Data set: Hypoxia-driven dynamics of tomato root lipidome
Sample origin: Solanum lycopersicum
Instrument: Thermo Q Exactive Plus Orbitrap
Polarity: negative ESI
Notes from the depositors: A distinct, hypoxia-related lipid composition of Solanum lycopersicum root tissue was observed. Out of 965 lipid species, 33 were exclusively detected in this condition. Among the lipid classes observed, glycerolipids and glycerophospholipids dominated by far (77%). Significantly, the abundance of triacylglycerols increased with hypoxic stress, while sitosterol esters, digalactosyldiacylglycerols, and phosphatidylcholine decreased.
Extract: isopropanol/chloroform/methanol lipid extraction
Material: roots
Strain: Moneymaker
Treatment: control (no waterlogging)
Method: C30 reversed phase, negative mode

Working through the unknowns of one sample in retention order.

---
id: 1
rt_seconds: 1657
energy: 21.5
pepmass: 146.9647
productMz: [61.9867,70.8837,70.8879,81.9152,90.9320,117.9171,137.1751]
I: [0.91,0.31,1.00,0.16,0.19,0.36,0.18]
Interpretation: Likely inorganic or metal-containing ion. A better scan would help confirm this.

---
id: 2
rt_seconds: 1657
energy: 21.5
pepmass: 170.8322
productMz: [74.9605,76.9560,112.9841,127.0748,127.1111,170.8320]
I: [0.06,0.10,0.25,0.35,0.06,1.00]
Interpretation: Likely inorganic or metal-containing ion. The spectrum may be mixed.

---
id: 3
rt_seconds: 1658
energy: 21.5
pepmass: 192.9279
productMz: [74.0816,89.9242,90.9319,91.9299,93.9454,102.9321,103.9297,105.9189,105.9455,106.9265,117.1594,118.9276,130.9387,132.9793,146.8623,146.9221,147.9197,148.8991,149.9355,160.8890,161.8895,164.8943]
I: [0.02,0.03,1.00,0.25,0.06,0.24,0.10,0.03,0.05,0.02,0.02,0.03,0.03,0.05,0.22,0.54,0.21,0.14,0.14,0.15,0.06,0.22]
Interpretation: Likely inorganic or metal-containing ion.

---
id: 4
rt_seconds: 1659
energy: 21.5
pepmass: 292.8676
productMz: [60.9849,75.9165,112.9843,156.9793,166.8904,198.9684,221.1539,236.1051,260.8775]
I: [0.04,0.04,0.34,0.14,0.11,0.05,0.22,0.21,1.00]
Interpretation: Likely inorganic or metal-containing ion. The spectrum may be mixed.

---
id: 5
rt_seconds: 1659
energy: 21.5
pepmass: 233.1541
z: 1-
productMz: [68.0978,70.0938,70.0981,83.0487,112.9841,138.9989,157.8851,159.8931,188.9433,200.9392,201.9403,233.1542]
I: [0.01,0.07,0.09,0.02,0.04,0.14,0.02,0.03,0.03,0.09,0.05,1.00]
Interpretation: Likely inorganic or metal-containing ion. A better scan would help confirm this.

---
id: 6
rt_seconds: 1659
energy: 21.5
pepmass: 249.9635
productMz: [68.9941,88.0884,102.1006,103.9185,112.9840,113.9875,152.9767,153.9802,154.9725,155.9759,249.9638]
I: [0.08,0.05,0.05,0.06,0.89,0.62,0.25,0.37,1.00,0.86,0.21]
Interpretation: Likely inorganic or metal-containing ion.

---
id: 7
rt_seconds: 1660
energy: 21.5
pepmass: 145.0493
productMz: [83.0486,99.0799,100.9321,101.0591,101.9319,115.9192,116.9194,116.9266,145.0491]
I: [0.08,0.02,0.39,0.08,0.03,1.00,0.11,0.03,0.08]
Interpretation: Likely inorganic or metal-containing ion. The spectrum may be mixed.

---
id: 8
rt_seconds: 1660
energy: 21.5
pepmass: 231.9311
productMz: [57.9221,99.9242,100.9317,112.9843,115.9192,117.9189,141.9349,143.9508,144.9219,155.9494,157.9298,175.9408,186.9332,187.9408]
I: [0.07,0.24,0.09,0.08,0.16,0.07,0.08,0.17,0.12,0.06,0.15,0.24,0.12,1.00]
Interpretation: Likely inorganic or metal-containing ion.

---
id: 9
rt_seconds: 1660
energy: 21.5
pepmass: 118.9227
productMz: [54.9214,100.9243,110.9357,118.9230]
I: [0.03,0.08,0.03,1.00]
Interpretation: Likely inorganic or metal-containing ion. A better scan would help confirm this. The spectrum may be mixed.

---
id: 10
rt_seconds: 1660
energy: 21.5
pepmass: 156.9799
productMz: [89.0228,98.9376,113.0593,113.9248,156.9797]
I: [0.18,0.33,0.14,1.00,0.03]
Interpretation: Likely inorganic or metal-containing ion.

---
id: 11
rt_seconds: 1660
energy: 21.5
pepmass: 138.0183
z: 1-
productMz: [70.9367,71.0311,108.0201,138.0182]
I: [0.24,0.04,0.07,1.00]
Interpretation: Likely inorganic or metal-containing ion. A better scan would help confirm this.

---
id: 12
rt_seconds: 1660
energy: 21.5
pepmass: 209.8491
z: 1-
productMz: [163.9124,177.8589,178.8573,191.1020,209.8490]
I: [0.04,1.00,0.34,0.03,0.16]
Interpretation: Likely inorganic or metal-containing ion. A better scan would help confirm this.

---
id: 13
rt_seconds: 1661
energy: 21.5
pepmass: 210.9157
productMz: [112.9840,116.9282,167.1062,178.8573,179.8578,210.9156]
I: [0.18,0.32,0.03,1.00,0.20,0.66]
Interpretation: Likely inorganic or metal-containing ion. The spectrum may be mixed.

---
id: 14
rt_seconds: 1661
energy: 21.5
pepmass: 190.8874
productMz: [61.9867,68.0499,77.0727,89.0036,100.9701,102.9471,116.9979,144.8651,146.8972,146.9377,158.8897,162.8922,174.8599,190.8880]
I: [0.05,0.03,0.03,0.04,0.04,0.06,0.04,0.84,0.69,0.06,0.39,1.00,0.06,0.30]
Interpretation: Likely inorganic or metal-containing ion. The spectrum may be mixed.

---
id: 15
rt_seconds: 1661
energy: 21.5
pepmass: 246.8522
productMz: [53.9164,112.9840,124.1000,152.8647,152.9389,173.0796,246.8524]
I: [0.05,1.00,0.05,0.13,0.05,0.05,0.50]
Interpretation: Likely inorganic or metal-containing ion.
